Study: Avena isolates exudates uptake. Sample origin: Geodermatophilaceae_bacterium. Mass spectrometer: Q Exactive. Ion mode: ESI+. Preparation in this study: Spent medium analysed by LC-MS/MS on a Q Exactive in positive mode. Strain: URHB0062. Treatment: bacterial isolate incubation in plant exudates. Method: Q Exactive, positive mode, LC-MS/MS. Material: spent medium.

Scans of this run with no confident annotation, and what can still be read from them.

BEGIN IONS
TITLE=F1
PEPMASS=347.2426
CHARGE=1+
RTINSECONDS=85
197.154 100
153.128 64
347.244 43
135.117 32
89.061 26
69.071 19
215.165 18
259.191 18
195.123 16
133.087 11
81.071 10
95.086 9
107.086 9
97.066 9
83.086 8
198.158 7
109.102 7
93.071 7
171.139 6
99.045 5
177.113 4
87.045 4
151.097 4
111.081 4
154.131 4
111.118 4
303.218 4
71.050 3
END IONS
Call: By mass alone: 153.128 C10H17O+, 135.117 C10H15+, 133.087 C6H13O3+, 89.061 C4H9O2+, 69.071 C5H9+. Commonly read as 89.061 (polyethylene glycol unit), though other structures fit. Formula: undetermined. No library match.

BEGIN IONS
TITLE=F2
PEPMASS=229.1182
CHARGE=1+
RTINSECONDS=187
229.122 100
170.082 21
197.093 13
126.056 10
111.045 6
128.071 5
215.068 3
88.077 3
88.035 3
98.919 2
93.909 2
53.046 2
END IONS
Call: By mass alone: 170.082 C8H12NO3+, 128.071 C6H10NO2+, 126.056 C6H8NO2+, 111.045 C6H7O2+, 88.077 C4H10NO+. Formula: undetermined. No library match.

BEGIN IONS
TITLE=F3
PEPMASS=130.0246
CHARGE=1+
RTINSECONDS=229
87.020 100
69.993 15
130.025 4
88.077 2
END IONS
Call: Formula: undetermined. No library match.

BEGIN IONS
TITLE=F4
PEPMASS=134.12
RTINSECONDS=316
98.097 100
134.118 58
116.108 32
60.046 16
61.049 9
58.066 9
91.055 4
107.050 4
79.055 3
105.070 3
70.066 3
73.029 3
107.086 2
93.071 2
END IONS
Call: By mass alone: 116.108 C6H14NO+, 58.066 C3H8N+. Formula: undetermined. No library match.

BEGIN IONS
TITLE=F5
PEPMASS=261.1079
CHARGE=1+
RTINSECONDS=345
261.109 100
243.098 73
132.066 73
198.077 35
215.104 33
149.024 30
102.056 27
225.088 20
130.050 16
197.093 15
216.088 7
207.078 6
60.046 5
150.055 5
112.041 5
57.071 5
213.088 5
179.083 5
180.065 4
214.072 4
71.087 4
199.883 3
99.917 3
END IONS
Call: By mass alone: 132.066 C5H10NO3+, 130.050 C5H8NO3+, 102.056 C4H8NO2+, 71.087 C5H11+. Formula: undetermined. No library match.

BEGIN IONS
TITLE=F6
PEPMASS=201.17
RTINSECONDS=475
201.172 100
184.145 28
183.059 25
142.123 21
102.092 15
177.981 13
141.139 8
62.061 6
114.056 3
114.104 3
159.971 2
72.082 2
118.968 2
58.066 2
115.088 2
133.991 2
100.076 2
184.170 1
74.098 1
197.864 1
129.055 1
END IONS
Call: By mass alone: 142.123 C8H16NO+, 141.139 C8H17N2+, 102.092 C5H12NO+, 72.082 C4H10N+, 62.061 C2H8NO+. Formula: undetermined. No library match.

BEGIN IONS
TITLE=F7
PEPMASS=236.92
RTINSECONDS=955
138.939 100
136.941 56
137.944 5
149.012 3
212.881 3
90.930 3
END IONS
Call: Reads as inorganic or metal-containing ion. Confidence 0.80.

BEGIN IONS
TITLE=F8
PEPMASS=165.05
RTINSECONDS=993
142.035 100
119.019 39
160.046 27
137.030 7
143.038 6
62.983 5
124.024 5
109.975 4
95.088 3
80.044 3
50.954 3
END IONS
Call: Reads as magnesium adduct ion (MgC6H9N2O2+). Confidence 0.94.

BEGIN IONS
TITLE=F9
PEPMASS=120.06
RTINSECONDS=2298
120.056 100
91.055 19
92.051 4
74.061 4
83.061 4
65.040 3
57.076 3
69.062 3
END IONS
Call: Formula: undetermined. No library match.
